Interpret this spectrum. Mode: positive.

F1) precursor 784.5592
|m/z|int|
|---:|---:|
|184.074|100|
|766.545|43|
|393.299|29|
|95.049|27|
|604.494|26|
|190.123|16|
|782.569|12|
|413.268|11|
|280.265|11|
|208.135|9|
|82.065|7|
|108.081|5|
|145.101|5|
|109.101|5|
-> Neutral losses: H2O to 766.545, C6H12O6 to 604.494. Fragments with one fitting formula: 82.065 C5H8N+. No confident formula. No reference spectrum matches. RT = 1129 s

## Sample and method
Organism: Montastraea cavernosa
Instrument: impact II
Preparation in this study: Syringe samples from corals extracted with solvent; LC-MS/MS on a Bruker impact II QTOF.
Health: apparently healthy
Material: coral syringe sample
Study: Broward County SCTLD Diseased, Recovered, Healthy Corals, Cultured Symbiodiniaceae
Keywords: Stony Coral Tissue Loss Disease, Montastraea cavernosa, Cultured Symbiodiniaceae, Field Corals, Corals, Broward County
